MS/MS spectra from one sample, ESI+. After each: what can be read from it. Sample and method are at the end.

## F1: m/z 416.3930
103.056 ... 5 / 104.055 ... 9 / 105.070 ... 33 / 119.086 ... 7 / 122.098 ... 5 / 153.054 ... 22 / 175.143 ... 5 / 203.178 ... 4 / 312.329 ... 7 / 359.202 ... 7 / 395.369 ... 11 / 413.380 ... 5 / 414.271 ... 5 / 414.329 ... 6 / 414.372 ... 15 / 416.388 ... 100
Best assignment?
Ion C28H50NO+, likely [M+H]+ of C28H49NO; structure open. tR 12.5 min.

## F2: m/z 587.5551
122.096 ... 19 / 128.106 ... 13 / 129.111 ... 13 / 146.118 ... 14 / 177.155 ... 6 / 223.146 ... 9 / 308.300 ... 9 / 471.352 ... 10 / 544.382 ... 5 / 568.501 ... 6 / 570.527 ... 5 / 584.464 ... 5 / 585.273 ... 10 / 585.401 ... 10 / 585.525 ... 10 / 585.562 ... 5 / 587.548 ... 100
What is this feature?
Ion formula probably C36H72N2NaO2+. Another ion of the same compound would help confirm this. tR 13.0 min.

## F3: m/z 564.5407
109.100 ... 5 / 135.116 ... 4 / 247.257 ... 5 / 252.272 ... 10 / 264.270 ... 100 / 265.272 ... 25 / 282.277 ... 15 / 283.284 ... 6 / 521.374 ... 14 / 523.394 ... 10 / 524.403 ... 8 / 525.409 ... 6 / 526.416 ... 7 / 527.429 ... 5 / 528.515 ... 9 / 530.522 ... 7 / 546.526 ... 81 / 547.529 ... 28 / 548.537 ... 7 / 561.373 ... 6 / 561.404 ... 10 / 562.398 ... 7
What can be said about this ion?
Ion C36H70NO3+, likely [M+H]+ of C36H69NO3; structure open. Class: Sphingolipids. Confidence 0.88. tR 14.1 min.
Peak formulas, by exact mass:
- 109.100 C8H13+
- 135.116 C10H15+
- 264.270 C18H34N+
- 282.277 C18H36NO+
- 528.515 C36H66NO+ loss of 2 H2O
- 546.526 C36H68NO2+ loss of H2O

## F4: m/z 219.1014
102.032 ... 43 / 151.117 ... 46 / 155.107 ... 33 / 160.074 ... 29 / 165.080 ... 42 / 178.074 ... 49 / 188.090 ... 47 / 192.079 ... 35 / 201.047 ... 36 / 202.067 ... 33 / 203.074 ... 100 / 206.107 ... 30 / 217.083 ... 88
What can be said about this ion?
Ion formula probably C11H16NaO3+. Another ion of the same compound would help confirm this. tR 3.5 min.

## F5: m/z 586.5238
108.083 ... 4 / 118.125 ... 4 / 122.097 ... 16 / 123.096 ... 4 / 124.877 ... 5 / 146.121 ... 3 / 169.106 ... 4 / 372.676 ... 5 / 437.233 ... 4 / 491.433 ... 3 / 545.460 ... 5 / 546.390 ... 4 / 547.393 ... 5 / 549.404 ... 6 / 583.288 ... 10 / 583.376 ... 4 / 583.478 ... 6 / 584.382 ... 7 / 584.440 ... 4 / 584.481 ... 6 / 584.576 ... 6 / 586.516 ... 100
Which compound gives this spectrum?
Composition C36H69NNaO3+; not identified further. Another ion of the same compound would help confirm this. tR 14.1 min.

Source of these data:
Organism or sample type: Cyanobacteria
Acquired on: maXis
Preparation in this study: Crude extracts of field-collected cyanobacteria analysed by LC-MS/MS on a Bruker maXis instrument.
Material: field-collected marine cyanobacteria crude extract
Method: maXis LC-MS/MS
Project: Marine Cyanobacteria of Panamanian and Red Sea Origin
Keywords: cyanobacteria
Accession: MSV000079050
